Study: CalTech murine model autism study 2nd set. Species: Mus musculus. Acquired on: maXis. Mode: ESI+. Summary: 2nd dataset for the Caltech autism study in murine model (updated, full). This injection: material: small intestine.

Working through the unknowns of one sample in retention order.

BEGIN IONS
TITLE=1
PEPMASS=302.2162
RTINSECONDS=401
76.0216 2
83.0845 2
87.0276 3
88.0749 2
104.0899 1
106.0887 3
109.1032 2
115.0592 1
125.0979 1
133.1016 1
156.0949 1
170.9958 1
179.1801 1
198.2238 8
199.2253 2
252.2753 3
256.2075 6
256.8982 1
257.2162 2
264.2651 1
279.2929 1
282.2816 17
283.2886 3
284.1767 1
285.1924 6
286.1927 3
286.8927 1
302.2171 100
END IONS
Tentative composition C16H32NO2S+. A better scan would help confirm this.

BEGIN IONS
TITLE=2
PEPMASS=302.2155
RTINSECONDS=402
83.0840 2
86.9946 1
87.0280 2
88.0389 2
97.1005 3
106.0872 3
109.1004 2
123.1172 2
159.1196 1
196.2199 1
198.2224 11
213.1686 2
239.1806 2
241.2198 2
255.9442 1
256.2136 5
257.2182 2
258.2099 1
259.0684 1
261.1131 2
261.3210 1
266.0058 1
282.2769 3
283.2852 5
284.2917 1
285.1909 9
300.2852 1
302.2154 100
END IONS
Tentative composition C16H32NO2S+. A better scan would help confirm this.

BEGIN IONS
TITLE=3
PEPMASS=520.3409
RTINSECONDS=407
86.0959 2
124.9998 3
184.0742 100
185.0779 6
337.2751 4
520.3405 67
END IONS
Likely the lipid LPC 18:2 (C26H50NO7P, [M+H]+).
Fragment ions: 184.0742 C5H15NO4P+; 337.2751 C21H37O3+; 520.3405 C26H51NO7P+ precursor

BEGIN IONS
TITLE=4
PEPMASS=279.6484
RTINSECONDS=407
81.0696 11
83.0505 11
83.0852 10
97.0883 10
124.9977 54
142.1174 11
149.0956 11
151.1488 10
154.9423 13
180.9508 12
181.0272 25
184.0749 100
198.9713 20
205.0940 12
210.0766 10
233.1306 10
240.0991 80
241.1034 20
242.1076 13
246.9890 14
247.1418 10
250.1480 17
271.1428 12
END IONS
Not annotated.

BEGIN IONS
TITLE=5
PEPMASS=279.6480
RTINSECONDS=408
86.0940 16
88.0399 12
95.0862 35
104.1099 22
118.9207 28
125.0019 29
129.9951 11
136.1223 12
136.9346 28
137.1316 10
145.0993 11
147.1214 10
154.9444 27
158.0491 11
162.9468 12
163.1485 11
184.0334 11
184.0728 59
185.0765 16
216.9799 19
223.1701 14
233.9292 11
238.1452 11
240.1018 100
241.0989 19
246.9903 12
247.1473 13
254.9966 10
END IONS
No annotation.

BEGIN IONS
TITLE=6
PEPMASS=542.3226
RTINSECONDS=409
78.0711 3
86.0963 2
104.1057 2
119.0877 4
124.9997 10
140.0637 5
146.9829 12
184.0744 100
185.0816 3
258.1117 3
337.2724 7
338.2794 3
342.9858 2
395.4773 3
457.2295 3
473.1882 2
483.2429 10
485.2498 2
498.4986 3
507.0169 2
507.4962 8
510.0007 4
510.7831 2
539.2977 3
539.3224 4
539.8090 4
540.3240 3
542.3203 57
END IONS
Tentative composition C26H50NNaO7P+. Class: Glycerophospholipids.
Fragment ions: 146.9829 C2H5NaO4P+; 337.2724 C19H38NaO3+; 542.3203 C26H50NNaO7P+ precursor

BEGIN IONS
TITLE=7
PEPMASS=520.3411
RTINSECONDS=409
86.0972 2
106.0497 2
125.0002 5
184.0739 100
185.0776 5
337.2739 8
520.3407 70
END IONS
Likely the lipid LPC 18:2 (C26H50NO7P, [M+H]+).
Fragment ions: 125.0002 C2H6O4P+; 184.0739 C5H15NO4P+; 337.2739 C21H37O3+; 520.3407 C26H51NO7P+ precursor

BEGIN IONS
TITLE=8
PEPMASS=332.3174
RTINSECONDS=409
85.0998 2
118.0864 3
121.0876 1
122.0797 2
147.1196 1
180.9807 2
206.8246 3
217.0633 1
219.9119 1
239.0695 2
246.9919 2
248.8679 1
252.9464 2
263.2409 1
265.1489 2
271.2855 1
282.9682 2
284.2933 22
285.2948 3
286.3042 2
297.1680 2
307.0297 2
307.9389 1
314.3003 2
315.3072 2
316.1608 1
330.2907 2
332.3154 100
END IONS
Tentative composition C19H42NO3+. A better scan would help confirm this.

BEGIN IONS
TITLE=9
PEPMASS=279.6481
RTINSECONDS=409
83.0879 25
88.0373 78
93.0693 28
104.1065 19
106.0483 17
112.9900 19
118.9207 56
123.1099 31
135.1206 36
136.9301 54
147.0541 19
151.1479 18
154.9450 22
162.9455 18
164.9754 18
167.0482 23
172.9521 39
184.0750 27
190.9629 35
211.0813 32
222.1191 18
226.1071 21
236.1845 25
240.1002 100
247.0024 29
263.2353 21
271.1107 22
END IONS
No annotation.

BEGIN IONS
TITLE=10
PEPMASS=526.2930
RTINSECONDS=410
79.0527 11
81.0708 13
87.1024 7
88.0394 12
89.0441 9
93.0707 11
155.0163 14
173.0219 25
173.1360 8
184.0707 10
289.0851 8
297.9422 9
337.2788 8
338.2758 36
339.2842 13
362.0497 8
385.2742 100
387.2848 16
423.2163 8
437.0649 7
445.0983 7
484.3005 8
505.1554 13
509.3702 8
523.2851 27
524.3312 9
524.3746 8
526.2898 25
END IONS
Tentative composition C27H45NO7P+. Class: Glycerophospholipids.
Fragment ions: 81.0708 C6H9+; 88.0394 C3H6NO2+; 93.0707 C7H9+; 173.0219 C3H10O6P+; 289.0851 C12H18O6P+; 385.2742 C25H37O3+; 526.2898 C27H45NO7P+ precursor

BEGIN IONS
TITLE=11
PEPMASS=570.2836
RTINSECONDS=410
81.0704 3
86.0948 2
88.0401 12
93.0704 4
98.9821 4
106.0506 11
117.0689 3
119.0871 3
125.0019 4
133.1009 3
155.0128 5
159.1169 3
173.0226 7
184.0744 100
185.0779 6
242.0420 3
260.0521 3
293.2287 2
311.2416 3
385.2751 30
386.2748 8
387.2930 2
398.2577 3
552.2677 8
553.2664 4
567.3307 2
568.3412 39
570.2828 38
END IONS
C28H45NO9P+; most likely C28H44NO9P as [M+H]+. No structure assigned. Class: Glycerophospholipids.
Fragment ions: 88.0401 C3H6NO2+; 106.0506 C3H8NO3+; 184.0744 C5H15NO4P+; 385.2751 C25H37O3+; 570.2828 C28H45NO9P+ precursor

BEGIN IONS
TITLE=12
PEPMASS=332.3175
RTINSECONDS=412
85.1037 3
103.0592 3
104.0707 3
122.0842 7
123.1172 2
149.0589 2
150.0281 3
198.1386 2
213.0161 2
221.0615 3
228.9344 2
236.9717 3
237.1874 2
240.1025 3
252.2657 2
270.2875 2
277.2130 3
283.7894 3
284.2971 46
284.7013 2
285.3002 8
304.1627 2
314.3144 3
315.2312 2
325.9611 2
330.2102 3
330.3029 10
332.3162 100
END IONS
Ion formula C19H42NO3+; adduct and structure open. A better scan would help confirm this.

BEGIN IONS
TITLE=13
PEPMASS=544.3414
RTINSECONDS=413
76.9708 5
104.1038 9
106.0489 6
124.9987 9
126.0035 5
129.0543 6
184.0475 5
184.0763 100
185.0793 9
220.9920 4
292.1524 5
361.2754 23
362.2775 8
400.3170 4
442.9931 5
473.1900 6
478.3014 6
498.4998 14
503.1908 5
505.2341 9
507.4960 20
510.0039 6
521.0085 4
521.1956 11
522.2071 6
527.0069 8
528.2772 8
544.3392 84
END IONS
Likely the lipid LPC 20:4 (C28H50NO7P, [M+H]+).
Fragment ions: 129.0543 C6H9O3+; 184.0763 C12H10NO+; 361.2754 C23H37O3+; 544.3392 C28H51NO7P+ precursor

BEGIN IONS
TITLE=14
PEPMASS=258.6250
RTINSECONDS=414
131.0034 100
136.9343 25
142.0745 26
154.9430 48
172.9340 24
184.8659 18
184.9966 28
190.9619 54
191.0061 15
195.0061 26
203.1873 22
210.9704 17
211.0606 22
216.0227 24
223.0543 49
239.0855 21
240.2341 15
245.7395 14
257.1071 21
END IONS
Reads as inorganic or metal-containing ion. A better scan would help confirm this.

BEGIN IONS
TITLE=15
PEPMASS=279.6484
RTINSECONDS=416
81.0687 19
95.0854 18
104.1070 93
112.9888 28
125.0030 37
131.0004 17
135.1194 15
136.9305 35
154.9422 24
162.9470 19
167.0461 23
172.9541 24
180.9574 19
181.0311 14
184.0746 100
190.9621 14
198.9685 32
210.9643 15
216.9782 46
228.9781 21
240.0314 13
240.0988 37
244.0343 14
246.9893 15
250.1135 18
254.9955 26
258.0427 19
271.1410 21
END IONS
Not annotated.

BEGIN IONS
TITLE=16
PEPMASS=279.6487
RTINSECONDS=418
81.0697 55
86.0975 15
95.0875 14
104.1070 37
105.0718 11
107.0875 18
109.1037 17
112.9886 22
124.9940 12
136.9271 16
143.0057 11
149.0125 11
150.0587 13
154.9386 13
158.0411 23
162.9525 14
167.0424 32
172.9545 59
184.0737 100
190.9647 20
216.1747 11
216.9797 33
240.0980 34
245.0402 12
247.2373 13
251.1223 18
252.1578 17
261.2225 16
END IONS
Unassigned.

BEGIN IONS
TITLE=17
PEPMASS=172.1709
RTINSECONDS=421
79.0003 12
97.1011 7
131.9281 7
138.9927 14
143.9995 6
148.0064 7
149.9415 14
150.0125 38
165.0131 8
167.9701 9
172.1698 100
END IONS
Tentative composition C10H22NO+. A better scan would help confirm this.

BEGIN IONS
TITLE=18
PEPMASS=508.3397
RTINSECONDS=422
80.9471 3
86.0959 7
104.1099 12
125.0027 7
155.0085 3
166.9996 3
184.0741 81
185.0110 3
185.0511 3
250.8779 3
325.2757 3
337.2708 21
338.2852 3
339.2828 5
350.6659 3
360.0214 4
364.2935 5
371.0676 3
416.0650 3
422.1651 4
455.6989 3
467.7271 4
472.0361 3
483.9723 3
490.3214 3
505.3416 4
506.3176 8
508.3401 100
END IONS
A weak lead: LPC 17:1, C25H50NO7P, [M+H]+.
Fragment ions: 86.0959 C5H12N+; 184.0741 C5H15NO4P+; 508.3401 C25H51NO7P+ precursor

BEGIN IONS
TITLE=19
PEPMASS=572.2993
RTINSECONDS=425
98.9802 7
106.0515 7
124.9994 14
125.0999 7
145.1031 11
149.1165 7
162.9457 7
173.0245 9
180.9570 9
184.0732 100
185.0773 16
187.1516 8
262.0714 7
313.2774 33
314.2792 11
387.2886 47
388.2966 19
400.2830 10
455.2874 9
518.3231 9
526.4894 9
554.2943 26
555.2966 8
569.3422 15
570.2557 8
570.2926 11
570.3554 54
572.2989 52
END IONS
A weak lead: LPS 22:5, C28H46NO9P, [M+H]+.
Fragment ions: 124.9994 C2H6O4P+; 184.0732 C5H15NO4P+; 262.0714 C13H12NO5+; 313.2774 C22H35N+•; 387.2886 C25H39O3+; 388.2966 C21H43NO3P+
